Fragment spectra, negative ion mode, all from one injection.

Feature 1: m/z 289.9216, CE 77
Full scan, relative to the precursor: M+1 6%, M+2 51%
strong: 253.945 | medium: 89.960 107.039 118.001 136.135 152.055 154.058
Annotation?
Reads as inorganic or metal-containing ion. A better scan would help confirm this. Elutes at 6.4 min.

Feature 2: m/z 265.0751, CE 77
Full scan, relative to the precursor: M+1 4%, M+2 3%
strong: 59.014 [C2H3O2-] | medium: 63.050 229.113
Identity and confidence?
Likely formula C10H18O6S ([M-H]-, ion C10H17O6S-). A better scan would help confirm this. Elutes at 6.4 min.

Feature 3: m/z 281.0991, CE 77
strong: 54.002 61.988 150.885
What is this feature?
Tentative composition C9H17N2O8-. A better scan would help confirm this. The spectrum may be mixed. Elutes at 6.4 min.

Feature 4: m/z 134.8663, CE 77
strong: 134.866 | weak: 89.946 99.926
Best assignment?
Reads as inorganic or metal-containing ion. The spectrum may be mixed. Elutes at 6.4 min.

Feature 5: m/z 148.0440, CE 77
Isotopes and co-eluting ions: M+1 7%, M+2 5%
strong: 46.996 [CH3S-] | weak: 50.970 55.929 93.924 108.882
Annotation?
Tentatively Methionine, CSCCC(N)C(=O)O (C5H11NO2S, [M-H]-). Elutes at 6.4 min.
Candidates for C5H11NO2S [M-H]-, with the chance of each: Methionine, CSCCC(N)C(=O)O 0.60; something else 0.40

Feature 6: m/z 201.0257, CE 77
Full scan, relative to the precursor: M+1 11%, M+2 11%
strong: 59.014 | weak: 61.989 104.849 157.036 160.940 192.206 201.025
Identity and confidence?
Ranked ion formulas (unconfirmed): C5H13O4S2- (57% of fragment height). Elutes at 6.4 min.

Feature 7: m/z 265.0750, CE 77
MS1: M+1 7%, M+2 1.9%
strong: 59.014 [C2H3O2-] | medium: 52.979 138.120 223.098
Best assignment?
Likely formula C10H18O6S ([M-H]-, ion C10H17O6S-). A better scan would help confirm this. Elutes at 6.4 min.

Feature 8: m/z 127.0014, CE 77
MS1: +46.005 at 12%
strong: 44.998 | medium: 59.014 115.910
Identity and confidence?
Reads as salt cluster ion (C3H4O4Na-). Elutes at 6.4 min.

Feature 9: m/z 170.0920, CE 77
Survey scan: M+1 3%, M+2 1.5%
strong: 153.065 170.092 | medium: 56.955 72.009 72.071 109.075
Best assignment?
Losses from the precursor: NH3 to 153.065. Elutes at 6.5 min.

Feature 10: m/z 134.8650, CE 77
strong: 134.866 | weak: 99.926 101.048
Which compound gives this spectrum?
Reads as inorganic or metal-containing ion. A better scan would help confirm this. The spectrum may be mixed. Elutes at 6.5 min.

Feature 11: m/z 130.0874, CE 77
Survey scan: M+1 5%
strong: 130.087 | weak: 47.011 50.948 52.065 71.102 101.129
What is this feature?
Composition C6H12NO2-; not identified further. Elutes at 6.5 min.

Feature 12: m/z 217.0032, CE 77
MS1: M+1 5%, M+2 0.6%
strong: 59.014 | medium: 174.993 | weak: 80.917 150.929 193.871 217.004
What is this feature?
Ranked ion formulas (unconfirmed): C4H11O6P2- (78% of fragment height). Losses from the precursor: C2H2O to 174.993. Elutes at 6.5 min.

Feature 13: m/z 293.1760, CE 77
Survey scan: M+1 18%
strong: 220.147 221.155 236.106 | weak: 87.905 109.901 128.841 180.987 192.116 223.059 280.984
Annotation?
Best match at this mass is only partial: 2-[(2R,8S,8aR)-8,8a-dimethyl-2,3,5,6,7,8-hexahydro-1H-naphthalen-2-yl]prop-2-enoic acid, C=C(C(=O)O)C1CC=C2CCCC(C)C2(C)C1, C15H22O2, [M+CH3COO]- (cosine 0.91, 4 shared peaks). Ranked ion formulas (unconfirmed): C17H25O4- (64% of fragment height). Elutes at 6.5 min.

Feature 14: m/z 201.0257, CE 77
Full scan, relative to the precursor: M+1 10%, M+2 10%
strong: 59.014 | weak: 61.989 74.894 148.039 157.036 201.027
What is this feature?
Ranked ion formulas (unconfirmed): C5H13O4S2- (59% of fragment height). Elutes at 6.5 min.

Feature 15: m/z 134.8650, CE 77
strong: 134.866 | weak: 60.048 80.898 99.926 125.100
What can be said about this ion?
Reads as inorganic or metal-containing ion. A better scan would help confirm this. The spectrum may be mixed. Elutes at 6.5 min.

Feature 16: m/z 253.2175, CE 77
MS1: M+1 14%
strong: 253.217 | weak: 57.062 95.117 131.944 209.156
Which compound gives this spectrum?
Likely formula C16H30O2 ([M-H]-, ion C16H29O2-). Elutes at 6.6 min.

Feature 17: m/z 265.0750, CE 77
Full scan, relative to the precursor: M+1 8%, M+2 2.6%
strong: 59.014 [C2H3O2-] | medium: 83.957 89.040 [C7H5-] 102.040 151.167
Annotation?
Tentative composition C10H17O6S-. A better scan would help confirm this. Elutes at 6.6 min.

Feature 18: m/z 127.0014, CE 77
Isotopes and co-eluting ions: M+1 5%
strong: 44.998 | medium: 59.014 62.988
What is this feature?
Reads as salt cluster ion (C3H4O4Na-). Elutes at 6.6 min.

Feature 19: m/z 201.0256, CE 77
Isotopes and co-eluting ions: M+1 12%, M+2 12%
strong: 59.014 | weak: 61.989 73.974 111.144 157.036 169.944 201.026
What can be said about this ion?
Ranked ion formulas (unconfirmed): C5H13O4S2- (55% of fragment height). Elutes at 6.6 min.

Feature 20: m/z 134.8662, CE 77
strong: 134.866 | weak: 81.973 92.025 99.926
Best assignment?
Reads as inorganic or metal-containing ion. A better scan would help confirm this. The spectrum may be mixed. Elutes at 6.6 min.

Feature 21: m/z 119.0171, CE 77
strong: 76.970 [CHO2S- (loss of C3H6)] 119.017 [C4H7O2S- precursor] | medium: 59.967 60.975 [CHOS- (loss of C3H6O)] 101.007 [C4H5OS- (loss of H2O)]
Which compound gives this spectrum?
Tentative composition C4H7O2S-. Class: Sulfonyls. Elutes at 6.6 min.

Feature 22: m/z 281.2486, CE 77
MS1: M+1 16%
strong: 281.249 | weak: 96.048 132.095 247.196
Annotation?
Tentative composition C18H33O2-. Elutes at 6.6 min.

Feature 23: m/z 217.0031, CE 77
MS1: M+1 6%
strong: 59.014 [C2H3O2-] | medium: 174.992 [C2H7O7S- (loss of C2H2O)] 217.002 [C4H9O8S- precursor] | weak: 105.949 128.836 203.941
Which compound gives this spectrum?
Tentative composition C4H9O8S-. This ion alone may not settle the call. Elutes at 6.6 min.

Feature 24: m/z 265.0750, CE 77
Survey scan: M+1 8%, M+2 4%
strong: 59.014 [C2H3O2-] | medium: 65.953 69.040 76.911
What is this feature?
Tentative composition C10H17O6S-. A better scan would help confirm this. Elutes at 6.6 min.

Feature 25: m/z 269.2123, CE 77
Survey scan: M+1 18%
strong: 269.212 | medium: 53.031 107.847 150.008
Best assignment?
Tentative composition C16H29O3-. A better scan would help confirm this. Elutes at 6.6 min.

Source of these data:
Acquired on: Thermo Orbitrap Exploris 240
This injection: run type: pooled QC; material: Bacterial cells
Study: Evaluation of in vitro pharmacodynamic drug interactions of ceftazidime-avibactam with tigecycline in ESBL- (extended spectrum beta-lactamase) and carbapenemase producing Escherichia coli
